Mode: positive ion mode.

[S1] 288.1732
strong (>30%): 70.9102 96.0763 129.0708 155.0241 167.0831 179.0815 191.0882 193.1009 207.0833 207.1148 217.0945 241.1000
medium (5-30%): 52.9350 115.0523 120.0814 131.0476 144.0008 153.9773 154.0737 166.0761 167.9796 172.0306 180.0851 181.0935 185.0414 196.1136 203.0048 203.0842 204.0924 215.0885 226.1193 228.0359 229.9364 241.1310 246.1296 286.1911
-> Ion formula probably C21H22N+. Some main peaks are unassigned, so the spectrum may be mixed. RT 193 s.

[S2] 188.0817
strong (>30%): 104.0455 116.0485 [C8H6N+] 117.0568 133.0750 [C8H9N2+] 160.0862 [C9H10N3+] 188.0805 [C10H10N3O+ (precursor)]
medium (5-30%): 86.0626 92.0479 [C6H6N+] 97.9742 100.9397 106.0636 [C7H8N+] 107.0692 118.0540 125.9758 131.0575 132.0686 134.0745 143.0654 144.0058 161.0642 161.0898 170.0681 171.0530 [C10H7N2O+] 172.0361 176.0509
-> [M+H]+ of C10H9N3O, probably Amrinone, Nc1cc(-c2ccncc2)cnc1O. Likely class: Pyridines and derivatives. Confidence 0.71. RT 37 s.
Candidates for C10H9N3O [M+H]+, with the chance of each: Amrinone, Nc1cc(-c2ccncc2)cnc1O (71%) | none of these (29%)

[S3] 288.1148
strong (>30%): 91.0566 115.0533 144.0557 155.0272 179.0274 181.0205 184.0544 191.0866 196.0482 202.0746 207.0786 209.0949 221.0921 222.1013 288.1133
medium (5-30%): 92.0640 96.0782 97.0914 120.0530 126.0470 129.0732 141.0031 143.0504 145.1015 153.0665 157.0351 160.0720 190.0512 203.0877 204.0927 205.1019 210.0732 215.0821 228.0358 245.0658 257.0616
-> [M+H]+ of C17H18ClNO; best candidate, uncertain: UNII-UGT5535REQ, CN1CCc2cc(Cl)c(O)cc2C(c2ccccc2)C1. RT 202 s.

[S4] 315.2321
strong (>30%): 97.0642 [C6H9O+] 109.0648 [C7H9O+]
medium (5-30%): 71.0678 71.9362 77.0252 86.9195 91.0546 [C7H7+] 93.0684 [C7H9+] 96.0917 105.0697 [C8H9+] 107.0484 [C7H7O+] 110.0699 121.0995 [C9H13+] 123.0782 [C8H11O+] 128.0662 131.0861 [C10H11+] 133.1010 [C10H13+] 134.1093 142.0821 143.0817 145.1000 [C11H13+] 147.9687 154.0637 157.1074 159.1161 [C12H15+] 161.0992 174.1359 177.1668 183.1165 [C14H15+] 197.1330 [C15H17+] 215.1399 [C15H19O+] 215.1807 [C16H23+] 237.1603 [C18H21+] 239.1792 [C18H23+] 257.1928 315.2362
-> C21H31O2+; most likely C21H30O2 as [M+H]+. No structure assigned. Likely class: Steroids and steroid derivatives. Confidence 0.73. RT 333 s.

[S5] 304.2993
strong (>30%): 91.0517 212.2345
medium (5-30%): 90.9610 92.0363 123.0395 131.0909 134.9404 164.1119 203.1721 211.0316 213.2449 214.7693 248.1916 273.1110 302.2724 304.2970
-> The ion is C21H38N+. Some main peaks are unassigned, so the spectrum may be mixed. RT 327 s.

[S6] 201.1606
strong (>30%): 100.1116 [C6H14N+]
medium (5-30%): 101.1148 142.1210 [C8H16NO+] 143.1311 159.1487 [C8H19N2O+]
weak (<5%): 117.1378 [C6H17N2+]
-> [M+H]+ of C10H20N2O2; a weak lead is N,n'-diacetyl-1,6-diaminohexane, CC(=O)NCCCCCCNC(C)=O or something close to it. Likely class: Carboxylic acids and derivatives. Confidence 0.60. RT 175 s.
Candidates for C10H20N2O2 [M+H]+, with the chance of each: N,n'-diacetyl-1,6-diaminohexane, CC(=O)NCCCCCCNC(C)=O (39%) | none of these (61%)

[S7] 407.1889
strong (>30%): 138.0105 [C7H5ClN+] 167.0854 [C13H11+] 209.0829 [C11H14ClN2+]
medium (5-30%): 45.0303 94.0829 105.0660 111.8749 112.1509 127.1194 140.0041 152.0632 153.0615 155.1003 156.0371 165.0676 [C13H9+] 166.0442 166.0782 167.0427 168.0360 168.0894 169.0929 188.9850 194.0590 [C13H8NO+] 197.0536 208.9200 210.0870 212.9787 223.1535 224.0583 265.8797 268.1205 270.9045 343.2050 [C25H27O+] 365.3621 391.1827 407.1879 [C25H28ClN2O+ (precursor)]
-> [M+H]+ of C25H27ClN2O; best candidate, uncertain: OC(CN1CCN(c2cccc(Cl)c2)CC1)C(c1ccccc1)c1ccccc1. Likely class: Benzene and substituted derivatives. Confidence 0.58. RT 243 s.
Candidates for C25H27ClN2O [M+H]+, with the chance of each: OC(CN1CCN(c2cccc(Cl)c2)CC1)C(c1ccccc1)c1ccccc1 (58%) | none of these (42%)

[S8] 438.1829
strong (>30%): 143.1184 [C7H15N2O+] 171.1466 280.0378 [C14H9F3NS+]
medium (5-30%): 98.0850 100.0761 [C5H10NO+] 104.8663 113.1100 124.1036 133.0740 [C8H9N2+] 141.1038 144.1225 172.1583 193.8897 196.9308 202.0670 208.0723 217.0825 236.1588 245.1653 248.0619 249.0728 [C14H14FOS+] 250.2589 260.0380 264.0979 268.0588 [C13H12F2NOS+] 274.0840 276.9429 281.0446 282.0473 [C12H10F2N3OS+] 282.9405 294.1650 308.0815 309.9307 338.2088 [C20H27F3N+] 398.1818 436.1626
-> [M+H]+ of C22H26F3N3OS; best candidate, uncertain: Fluphenazine, OCCN1CCN(CCCN2c3ccccc3Sc3ccc(C(F)(F)F)cc32)CC1. Likely class: Benzothiazines. Confidence 0.58. RT 259 s.
Candidates for C22H26F3N3OS [M+H]+, with the chance of each: Fluphenazine, OCCN1CCN(CCCN2c3ccccc3Sc3ccc(C(F)(F)F)cc32)CC1 (58%) | OCCN1CCN(CCCN2c3ccccc3Sc3cc(C(F)(F)F)ccc32)CC1 (4%) | none of these (38%)

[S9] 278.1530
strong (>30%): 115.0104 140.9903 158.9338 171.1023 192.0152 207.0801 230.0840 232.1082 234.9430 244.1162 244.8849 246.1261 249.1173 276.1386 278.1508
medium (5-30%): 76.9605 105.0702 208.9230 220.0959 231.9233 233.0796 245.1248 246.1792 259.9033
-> The ion is C17H21NNaO+. This ion alone may not settle the call. Some main peaks are unassigned, so the spectrum may be mixed. RT 230 s.

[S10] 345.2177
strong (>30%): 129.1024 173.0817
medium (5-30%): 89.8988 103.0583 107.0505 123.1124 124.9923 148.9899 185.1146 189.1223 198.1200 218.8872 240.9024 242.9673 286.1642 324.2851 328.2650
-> Likely oxyphencyclimine, CN1CCCN=C1COC(=O)C(O)(c1ccccc1)C1CCCCC1 or a close isomer (C20H28N2O3, [M+H]+). RT 250 s.

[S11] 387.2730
strong (>30%): 205.1295 [C10H18N2NaO+]
medium (5-30%): 178.1190 [C9H17NNaO+] 206.1346 207.1337
weak (<5%): 64.9806 296.0564 296.8481
-> Ion formula probably C20H36N4NaO2+. A better scan would help confirm this. Confidence 0.73. RT 224 s.

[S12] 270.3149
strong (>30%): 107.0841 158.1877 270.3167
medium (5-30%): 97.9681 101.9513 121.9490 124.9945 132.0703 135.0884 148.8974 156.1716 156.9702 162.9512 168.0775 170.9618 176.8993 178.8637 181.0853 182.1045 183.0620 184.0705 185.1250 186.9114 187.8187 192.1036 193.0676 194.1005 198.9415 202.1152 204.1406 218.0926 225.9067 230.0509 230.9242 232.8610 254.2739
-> Ion formula probably C18H40N+. A better scan would help confirm this. Some main peaks are unassigned, so the spectrum may be mixed. RT 316 s.

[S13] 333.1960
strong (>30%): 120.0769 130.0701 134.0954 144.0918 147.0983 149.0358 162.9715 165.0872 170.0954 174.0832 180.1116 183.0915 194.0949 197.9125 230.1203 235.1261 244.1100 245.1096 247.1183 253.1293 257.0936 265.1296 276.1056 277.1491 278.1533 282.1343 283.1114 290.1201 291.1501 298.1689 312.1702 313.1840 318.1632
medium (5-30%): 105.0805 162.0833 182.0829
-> Ion formula probably C22H25N2O+. This ion alone may not settle the call. Some main peaks are unassigned, so the spectrum may be mixed. RT 227 s.

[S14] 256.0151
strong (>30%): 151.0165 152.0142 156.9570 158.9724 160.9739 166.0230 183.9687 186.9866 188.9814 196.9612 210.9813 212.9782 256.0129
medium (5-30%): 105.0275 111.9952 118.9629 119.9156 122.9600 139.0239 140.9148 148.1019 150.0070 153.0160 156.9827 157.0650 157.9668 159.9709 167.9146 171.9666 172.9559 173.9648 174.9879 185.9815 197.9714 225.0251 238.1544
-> Ion formula probably C9H8Cl2N5+. Some main peaks are unassigned, so the spectrum may be mixed. RT 188 s.

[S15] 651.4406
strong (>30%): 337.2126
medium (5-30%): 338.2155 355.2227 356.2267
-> Ion formula probably C42H60NaO4+. This ion alone may not settle the call. Confidence 0.86. RT 335 s.

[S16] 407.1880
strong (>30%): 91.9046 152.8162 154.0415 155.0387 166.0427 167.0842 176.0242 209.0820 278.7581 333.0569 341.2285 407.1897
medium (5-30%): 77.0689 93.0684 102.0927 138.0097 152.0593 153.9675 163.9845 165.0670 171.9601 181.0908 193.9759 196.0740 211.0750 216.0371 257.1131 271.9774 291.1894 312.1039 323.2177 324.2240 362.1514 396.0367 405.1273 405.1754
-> [M+H]+ of C25H27ClN2O; best candidate, uncertain: OC(CN1CCN(c2cccc(Cl)c2)CC1)C(c1ccccc1)c1ccccc1. Some main peaks are unassigned, so the spectrum may be mixed. RT 286 s.

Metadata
MS platform: maXis
Dose: 10 µM
Extract: methanol
Run type: standard
Dataset: NIH Pharmacologically Active Library
